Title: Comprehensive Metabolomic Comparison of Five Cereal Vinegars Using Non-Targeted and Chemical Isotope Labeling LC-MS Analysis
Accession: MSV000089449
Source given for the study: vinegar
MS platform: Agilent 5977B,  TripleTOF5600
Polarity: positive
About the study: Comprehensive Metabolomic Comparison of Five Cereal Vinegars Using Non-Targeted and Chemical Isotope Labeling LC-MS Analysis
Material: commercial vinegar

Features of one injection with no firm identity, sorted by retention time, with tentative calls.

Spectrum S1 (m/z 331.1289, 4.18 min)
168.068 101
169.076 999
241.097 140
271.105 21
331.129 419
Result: Losses from the precursor: C6H10O5 to 169.076. Tentative composition C17H19N2O5+. Another ion of the same compound would help confirm this.

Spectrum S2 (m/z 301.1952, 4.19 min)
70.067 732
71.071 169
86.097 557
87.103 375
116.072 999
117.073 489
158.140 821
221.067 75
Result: Tentative composition C14H26N3O4+. The selected precursor is its M+1 isotope peak.

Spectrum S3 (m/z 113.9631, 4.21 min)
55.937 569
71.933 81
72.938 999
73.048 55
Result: Reads as inorganic or metal-containing ion.

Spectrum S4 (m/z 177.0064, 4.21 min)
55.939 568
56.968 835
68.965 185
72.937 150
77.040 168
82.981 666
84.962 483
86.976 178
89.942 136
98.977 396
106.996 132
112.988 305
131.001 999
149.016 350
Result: Reads as inorganic or metal-containing ion.

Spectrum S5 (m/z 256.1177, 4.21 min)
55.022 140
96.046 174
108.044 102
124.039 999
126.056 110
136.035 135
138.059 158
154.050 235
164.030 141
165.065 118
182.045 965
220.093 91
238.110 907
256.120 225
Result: Peaks explained: 182.045 C8H8NO4+, 154.050 C7H8NO3+, 126.056 C6H8NO2+, 124.039 C6H6NO2+. Ion C12H18NO5+, likely [M+H]+ of C12H17NO5; structure open.

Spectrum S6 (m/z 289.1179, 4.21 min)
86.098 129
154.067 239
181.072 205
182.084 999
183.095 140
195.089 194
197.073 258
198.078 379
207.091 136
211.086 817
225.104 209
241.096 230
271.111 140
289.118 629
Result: Formula candidates: C15H17N2O4+ 0.84. If right, neutral C15H16N2O4, [M+H]+.

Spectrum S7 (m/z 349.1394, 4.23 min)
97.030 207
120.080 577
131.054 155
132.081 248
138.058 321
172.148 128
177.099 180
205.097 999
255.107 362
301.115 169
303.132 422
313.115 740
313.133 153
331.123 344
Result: Low-mass fragments fit 132.081 C9H10N+.

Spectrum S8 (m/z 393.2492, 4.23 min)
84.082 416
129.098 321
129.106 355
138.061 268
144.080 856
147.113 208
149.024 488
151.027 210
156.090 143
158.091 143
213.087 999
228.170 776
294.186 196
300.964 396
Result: Main product ions: 228.170 C11H22N3O2+, 213.087 C9H13N2O4+, 149.024 C8H5O3+, 147.113 C6H15N2O2+. Tentative composition C20H33N4O4+.

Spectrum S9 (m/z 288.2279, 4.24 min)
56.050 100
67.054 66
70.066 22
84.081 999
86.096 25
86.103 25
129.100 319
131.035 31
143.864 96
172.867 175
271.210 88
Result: Ion C14H30N3O3+, likely [M+H]+ of C14H29N3O3; structure open. Likely class: Carboxylic acids and derivatives. This scan alone may not settle the call.
Possible structures for C14H29N3O3 [M+H]+ (probability): CCOC(=O)C(CC(C)C)NC(=O)C(N)CCCCN 0.31; CCOC(=O)C(NC(=O)C(N)CCCCN)C(C)CC (in silico) 0.04; not listed 0.65

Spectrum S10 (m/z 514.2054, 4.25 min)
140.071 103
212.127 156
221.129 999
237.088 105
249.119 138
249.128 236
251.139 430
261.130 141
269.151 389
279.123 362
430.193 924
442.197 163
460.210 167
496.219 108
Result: Low-mass fragments fit 140.071 C7H10NO2+.

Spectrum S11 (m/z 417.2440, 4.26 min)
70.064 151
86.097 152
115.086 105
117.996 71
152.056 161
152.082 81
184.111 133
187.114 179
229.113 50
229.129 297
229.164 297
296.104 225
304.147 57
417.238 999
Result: Low-mass fragments fit 86.097 C5H12N+.

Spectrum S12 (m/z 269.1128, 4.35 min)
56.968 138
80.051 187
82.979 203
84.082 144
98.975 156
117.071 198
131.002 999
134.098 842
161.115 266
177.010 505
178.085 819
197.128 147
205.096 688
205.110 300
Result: Low-mass fragments fit 117.071 C9H9+.

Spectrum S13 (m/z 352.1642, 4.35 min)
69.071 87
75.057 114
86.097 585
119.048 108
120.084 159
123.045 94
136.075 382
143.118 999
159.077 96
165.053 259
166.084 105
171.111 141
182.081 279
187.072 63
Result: Low-mass fragments fit 159.077 C6H11N2O3+, 123.045 C7H7O2+, 86.097 C5H12N+.

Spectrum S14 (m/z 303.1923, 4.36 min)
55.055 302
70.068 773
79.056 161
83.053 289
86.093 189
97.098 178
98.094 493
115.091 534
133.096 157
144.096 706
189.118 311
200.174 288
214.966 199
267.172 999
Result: Losses from the precursor: 2 H2O to 267.172. Tentative composition C14H27N2O5+. Possibly formed in the source. Some main peaks are unassigned, so the spectrum may be mixed.

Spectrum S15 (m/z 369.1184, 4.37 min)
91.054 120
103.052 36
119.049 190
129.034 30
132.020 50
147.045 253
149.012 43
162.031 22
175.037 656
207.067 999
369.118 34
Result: Losses from the precursor: C6H10O5 to 207.067. Low-mass fragments fit 91.054 C7H7+.

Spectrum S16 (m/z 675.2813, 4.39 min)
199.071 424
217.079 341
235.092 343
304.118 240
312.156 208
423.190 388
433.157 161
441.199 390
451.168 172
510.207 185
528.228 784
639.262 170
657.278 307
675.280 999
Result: Losses from the precursor: 2 H2O to 639.262.

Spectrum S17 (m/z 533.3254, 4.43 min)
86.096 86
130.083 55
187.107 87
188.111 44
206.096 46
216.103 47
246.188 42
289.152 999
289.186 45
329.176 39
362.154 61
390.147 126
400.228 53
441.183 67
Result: Tentative composition C26H49N2O7S+. The call may need more than this one scan.

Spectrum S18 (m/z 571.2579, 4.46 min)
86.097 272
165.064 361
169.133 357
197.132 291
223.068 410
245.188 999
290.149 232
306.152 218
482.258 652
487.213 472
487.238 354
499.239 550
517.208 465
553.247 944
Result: Low-mass fragments fit 86.097 C5H12N+. Formula candidates: C23H40N4NaO11+ 0.23.

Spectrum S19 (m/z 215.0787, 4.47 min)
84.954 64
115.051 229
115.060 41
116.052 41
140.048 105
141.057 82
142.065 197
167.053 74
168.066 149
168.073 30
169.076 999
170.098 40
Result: Losses from the precursor: C2H5NO2 to 140.048.

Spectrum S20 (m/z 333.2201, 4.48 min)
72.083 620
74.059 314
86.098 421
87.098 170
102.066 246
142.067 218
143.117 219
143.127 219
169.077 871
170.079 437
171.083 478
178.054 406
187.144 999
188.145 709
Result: Low-mass fragments fit 102.066 C3H8N3O+.

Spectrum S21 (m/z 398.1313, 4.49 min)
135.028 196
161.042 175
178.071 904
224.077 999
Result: Formula candidates: C18H21N3NaO6+ 0.10.

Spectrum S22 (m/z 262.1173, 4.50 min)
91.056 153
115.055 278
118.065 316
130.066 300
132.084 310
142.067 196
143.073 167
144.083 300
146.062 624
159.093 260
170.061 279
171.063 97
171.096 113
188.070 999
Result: Low-mass fragments fit 130.066 C9H8N+, 118.065 C8H8N+.

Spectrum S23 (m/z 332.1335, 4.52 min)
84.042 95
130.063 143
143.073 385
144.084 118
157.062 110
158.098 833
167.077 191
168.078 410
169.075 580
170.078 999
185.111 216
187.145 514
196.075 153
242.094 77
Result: Low-mass fragments fit 158.098 C11H12N+.

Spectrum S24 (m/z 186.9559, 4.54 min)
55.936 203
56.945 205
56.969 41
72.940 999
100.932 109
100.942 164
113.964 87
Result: Reads as inorganic or metal-containing ion.

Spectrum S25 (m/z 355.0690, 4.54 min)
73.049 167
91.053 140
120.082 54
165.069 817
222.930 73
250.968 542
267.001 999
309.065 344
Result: Reads as siloxane background ion.

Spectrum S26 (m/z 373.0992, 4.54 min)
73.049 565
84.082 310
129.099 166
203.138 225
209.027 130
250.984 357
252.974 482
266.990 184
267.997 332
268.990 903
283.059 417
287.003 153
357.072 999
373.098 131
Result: Low-mass fragments fit 84.082 C5H10N+.

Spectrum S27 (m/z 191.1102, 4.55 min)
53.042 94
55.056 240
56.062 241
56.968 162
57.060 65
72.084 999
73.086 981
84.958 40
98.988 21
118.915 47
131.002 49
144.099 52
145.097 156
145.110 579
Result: Ion formula C8H16NO4+; adduct and structure open. The selected precursor is its M+1 isotope peak.

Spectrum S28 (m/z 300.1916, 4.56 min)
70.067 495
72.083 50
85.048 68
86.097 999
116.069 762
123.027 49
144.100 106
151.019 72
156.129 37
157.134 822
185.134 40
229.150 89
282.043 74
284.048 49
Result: Tentative composition C14H26N3O4+. The call may need more than this one scan.

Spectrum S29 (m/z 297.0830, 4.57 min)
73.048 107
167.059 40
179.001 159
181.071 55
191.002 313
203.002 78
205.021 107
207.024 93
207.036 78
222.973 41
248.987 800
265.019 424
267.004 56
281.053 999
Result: Reads as siloxane background ion.
